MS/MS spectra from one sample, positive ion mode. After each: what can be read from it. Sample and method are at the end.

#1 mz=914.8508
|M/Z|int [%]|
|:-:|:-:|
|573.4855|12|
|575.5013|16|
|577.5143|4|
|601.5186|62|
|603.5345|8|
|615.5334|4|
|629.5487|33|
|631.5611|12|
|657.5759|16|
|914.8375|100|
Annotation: Ion formula probably C59H112NO5+. It comes off at 11.1 min.
Fragment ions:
- 573.4855: C37H65O4+
- 575.5013: C37H67O4+
- 601.5186: C39H69O4+
- 603.5345: C39H71O4+
- 615.5334: C40H71O4+
- 629.5487: C41H73O4+

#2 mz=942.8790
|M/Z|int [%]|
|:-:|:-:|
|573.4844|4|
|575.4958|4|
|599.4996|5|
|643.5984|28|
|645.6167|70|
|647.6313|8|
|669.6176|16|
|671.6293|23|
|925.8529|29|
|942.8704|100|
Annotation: Losses from the precursor: NH3 to 925.8529. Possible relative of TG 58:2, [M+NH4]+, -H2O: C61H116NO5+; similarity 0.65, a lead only. It comes off at 11.2 min.

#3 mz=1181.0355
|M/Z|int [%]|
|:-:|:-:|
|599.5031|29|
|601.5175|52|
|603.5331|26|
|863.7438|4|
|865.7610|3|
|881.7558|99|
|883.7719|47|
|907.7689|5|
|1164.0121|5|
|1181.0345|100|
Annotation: Ion formula probably C75H138NO8+. Class: Glycerolipids. It comes off at 11.1 min.
Fragment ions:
- 863.7438: C57H99O5+
- 881.7558: C57H101O6+
- 883.7719: C57H103O6+
- 907.7689: C59H103O6+
- 1164.0121: C75H135O8+ (loss of NH3)
- 1181.0345: C75H138NO8+ precursor

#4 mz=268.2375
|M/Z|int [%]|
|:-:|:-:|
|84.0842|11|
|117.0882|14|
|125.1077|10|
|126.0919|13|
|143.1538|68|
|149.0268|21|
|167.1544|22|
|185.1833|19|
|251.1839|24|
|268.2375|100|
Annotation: Small ions: 167.1544 C10H19N2+, 143.1538 C8H19N2+, 125.1077 C7H13N2+. It comes off at 11.7 min.

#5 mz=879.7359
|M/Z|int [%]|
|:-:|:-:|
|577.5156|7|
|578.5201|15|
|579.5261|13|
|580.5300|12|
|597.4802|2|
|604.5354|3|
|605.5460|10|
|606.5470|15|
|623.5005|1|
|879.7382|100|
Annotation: Ion formula probably C57H99O6+. This ion alone may not settle the call. It comes off at 11.7 min.

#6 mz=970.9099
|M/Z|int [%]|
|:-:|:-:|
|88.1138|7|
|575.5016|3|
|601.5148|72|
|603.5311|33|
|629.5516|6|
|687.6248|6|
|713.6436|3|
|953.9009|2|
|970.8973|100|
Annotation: Ion formula probably C63H120NO5+. It comes off at 11.6 min.
Fragment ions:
- 575.5016: C37H67O4+
- 601.5148: C39H69O4+
- 603.5311: C39H71O4+
- 629.5516: C41H73O4+
- 687.6248: C45H83O4+

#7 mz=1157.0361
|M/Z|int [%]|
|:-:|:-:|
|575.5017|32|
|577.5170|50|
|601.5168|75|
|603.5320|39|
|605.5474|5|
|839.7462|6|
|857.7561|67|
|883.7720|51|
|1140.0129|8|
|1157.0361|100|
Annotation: Ion C73H138NO8+, likely [M+NH4]+ of C73H134O8; structure open. It comes off at 11.2 min.

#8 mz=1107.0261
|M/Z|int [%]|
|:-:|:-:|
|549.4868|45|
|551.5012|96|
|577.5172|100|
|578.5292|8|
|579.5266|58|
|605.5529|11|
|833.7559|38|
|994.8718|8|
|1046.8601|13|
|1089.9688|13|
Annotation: Ion formula probably C69H136NO8+. It comes off at 11.4 min.

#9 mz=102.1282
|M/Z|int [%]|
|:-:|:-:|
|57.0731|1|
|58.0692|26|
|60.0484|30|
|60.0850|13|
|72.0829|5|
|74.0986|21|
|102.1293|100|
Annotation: Ion formula probably C6H16N+. May be an in-source fragment. It comes off at 11.1 min.

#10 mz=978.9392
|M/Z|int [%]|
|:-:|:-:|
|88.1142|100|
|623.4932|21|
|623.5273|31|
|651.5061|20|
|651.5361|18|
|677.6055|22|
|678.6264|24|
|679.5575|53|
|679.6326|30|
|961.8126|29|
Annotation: Ion formula probably C62H124NO6+. It comes off at 11.2 min.

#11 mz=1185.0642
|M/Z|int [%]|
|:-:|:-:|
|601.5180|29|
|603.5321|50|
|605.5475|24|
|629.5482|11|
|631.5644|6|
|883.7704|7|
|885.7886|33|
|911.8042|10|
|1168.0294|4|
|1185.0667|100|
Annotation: Ion formula probably C75H140NO8+. What was isolated is the M+2 isotope of that ion. It comes off at 11.4 min.

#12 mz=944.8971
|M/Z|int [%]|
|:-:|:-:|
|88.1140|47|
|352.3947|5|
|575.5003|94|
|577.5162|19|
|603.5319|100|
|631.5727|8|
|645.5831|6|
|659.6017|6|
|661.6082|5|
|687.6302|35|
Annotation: Ion formula probably C61H118NO5+. It comes off at 11.6 min.
Fragment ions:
- 352.3947: C24H50N+
- 575.5003: C37H67O4+
- 577.5162: C37H69O4+
- 603.5319: C39H71O4+
- 645.5831: C42H77O4+
- 659.6017: C43H79O4+
- 661.6082: C43H81O4+
- 687.6302: C45H83O4+

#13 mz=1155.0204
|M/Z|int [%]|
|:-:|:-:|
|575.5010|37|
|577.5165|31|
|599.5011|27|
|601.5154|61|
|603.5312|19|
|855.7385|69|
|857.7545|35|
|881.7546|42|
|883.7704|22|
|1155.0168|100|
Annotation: Tentatively CCCCCC=CCC=CCCCCCCCC(=O)OCC(COC(=O)CCCCCCCC=CCC=CCCCCC)OC(=O)CCCCCC(CCCCCCCCCCC)OC(=O)CCCCCCCCCCCCCCC or a related isomer (C73H132O8, [M+NH4]+). It comes off at 11.1 min.

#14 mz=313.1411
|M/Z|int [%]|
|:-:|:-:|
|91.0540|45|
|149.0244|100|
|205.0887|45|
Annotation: Likely Benzyl butyl phthalate, CCCCOC(=O)c1ccccc1C(=O)OCc1ccccc1 or a close isomer (C19H20O4, [M+H]+). It comes off at 11.8 min.
Fragment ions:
- 91.0540: C7H7+
- 149.0244: C8H5O3+ (loss of C11H16O)
Candidates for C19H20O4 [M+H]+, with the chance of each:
- Benzyl butyl phthalate, CCCCOC(=O)c1ccccc1C(=O)OCc1ccccc1: 0.45
- other: 0.55

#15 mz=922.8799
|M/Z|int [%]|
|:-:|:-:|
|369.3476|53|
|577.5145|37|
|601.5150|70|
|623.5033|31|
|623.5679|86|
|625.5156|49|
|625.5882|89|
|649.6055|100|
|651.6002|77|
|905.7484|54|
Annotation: Ion formula C58H116NO6+; adduct and structure open. This scan alone may not settle the call. It comes off at 11.4 min.

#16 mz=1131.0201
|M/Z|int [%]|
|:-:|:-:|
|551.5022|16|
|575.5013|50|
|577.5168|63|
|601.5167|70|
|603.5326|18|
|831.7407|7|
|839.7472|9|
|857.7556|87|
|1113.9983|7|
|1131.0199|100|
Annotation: Ion C71H136NO8+, likely [M+NH4]+ of C71H132O8; structure open. Much of the strong signal is not assigned to this ion. It comes off at 11.2 min.

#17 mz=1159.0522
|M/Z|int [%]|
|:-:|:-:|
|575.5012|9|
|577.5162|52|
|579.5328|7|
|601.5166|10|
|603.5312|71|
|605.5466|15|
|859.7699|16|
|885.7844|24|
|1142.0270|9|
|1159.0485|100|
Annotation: Ion formula C73H140NO8+; adduct and structure open. Much of the strong signal is not assigned to this ion. It comes off at 11.4 min.

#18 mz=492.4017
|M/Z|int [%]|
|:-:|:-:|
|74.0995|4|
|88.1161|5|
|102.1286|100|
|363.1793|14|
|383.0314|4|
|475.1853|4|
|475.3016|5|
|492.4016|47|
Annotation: Small ions: 102.1286 C6H16N+. Candidate ion formulas, none certain: C30H54NO4+, score 0.13. It comes off at 11.5 min.

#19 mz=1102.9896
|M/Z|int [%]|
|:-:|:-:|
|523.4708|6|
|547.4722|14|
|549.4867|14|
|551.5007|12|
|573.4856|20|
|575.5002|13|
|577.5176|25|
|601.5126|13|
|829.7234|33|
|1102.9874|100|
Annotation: Ion formula probably C69H132NO8+. It comes off at 11.1 min.

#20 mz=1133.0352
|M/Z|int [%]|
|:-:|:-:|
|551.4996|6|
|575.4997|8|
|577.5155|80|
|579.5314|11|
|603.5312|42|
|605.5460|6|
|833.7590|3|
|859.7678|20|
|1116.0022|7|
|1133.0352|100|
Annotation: Ion formula C71H138NO8+; adduct and structure open. Much of the strong signal is not assigned to this ion. It comes off at 11.4 min.

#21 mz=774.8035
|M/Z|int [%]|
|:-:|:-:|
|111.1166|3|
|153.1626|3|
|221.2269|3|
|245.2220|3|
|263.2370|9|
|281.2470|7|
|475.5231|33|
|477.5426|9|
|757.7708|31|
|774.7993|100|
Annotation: Small ions: 153.1626 C11H21+, 111.1166 C8H15+. It comes off at 11.8 min.

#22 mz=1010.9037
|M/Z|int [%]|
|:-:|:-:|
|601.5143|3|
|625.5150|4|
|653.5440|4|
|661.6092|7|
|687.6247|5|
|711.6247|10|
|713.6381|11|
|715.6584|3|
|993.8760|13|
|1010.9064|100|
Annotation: Ion formula C65H120NO6+; adduct and structure open. It comes off at 11.2 min.
Fragment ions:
- 625.5150: C41H69O4+
- 661.6092: C43H81O4+
- 687.6247: C45H83O4+
- 711.6247: C47H83O4+
- 715.6584: C47H87O4+
- 1010.9064: C65H120NO6+ precursor

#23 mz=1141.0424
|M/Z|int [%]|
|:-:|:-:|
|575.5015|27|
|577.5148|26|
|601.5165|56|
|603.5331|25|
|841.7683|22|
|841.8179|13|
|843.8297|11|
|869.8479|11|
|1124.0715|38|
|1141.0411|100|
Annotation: Ion formula probably C73H138NO7+. This ion alone may not settle the call. Much of the strong signal is not assigned to this ion. It comes off at 11.5 min.

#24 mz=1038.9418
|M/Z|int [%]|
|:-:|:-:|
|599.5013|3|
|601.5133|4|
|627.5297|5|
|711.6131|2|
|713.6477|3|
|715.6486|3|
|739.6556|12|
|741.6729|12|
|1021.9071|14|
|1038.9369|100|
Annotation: Ion formula C67H124NO6+; adduct and structure open. It comes off at 11.3 min.
Fragment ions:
- 599.5013: C39H67O4+
- 711.6131: C46H81NO4+•
- 713.6477: C47H85O4+
- 715.6486: C46H85NO4+•
- 739.6556: C49H87O4+
- 741.6729: C49H89O4+
- 1038.9369: C67H124NO6+ precursor

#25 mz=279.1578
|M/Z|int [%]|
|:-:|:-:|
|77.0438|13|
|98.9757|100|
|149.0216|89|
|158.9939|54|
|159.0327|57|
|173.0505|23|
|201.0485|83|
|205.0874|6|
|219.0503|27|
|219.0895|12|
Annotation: Reads as calcium adduct ion (CaC10H27N2O4+). It comes off at 11.6 min.

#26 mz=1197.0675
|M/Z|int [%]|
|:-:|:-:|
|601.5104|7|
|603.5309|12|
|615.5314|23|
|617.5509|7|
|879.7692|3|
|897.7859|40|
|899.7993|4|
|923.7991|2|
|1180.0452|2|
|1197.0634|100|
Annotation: Tentatively CCCCCCCCC=CCCCCCCCC(=O)OCC(OC(=O)CCCCCCCC=CCCCCCCCC)C(COC(=O)CCCCCCCC=CCCCCCCCC)OC(=O)CCCCCCCC=CCCCCCCCC or a related isomer (C76H138O8, [M+NH4]+). It comes off at 11.4 min.

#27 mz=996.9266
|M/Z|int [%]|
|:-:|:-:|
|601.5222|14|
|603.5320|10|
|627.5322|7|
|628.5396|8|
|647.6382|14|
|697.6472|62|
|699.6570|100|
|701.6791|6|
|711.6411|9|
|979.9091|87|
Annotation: Ion formula probably C65H122NO5+. It comes off at 11.5 min.
Fragment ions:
- 601.5222: C39H69O4+
- 603.5320: C39H71O4+
- 627.5322: C41H71O4+
- 697.6472: C47H85O3+
- 699.6570: C46H85NO3+•
- 701.6791: C47H89O3+
- 979.9091: C65H119O5+ (loss of NH3)

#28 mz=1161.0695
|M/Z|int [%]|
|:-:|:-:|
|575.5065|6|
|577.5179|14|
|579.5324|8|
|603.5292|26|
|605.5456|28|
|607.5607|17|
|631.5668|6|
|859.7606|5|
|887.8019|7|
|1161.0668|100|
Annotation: Ion formula probably C73H142NO8+. It comes off at 11.7 min.

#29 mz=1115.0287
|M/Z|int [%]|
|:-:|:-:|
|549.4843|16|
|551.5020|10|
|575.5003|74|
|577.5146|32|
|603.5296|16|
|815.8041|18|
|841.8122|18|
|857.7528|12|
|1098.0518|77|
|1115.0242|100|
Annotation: Ion formula probably C71H136NO7+. This ion alone may not settle the call. Much of the strong signal is not assigned to this ion. It comes off at 11.5 min.

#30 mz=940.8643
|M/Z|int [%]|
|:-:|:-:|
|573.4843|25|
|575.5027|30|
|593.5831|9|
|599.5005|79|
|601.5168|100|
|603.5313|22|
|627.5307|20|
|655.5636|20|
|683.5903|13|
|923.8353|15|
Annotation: Ion C61H114NO5+, likely [M+NH4]+ of C61H110O5; structure open. It comes off at 11.1 min.
Fragment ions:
- 573.4843: C37H65O4+
- 575.5027: C37H67O4+
- 593.5831: C39H77O3+
- 599.5005: C39H67O4+
- 601.5168: C39H69O4+
- 603.5313: C39H71O4+
- 627.5307: C41H71O4+
- 655.5636: C43H75O4+
- 683.5903: C44H77NO4+•

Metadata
Organism or sample type: Homo sapiens
This injection: material: white adipose tissue; method: positive ion mode; treatment: vehicle control (untreated)
Project: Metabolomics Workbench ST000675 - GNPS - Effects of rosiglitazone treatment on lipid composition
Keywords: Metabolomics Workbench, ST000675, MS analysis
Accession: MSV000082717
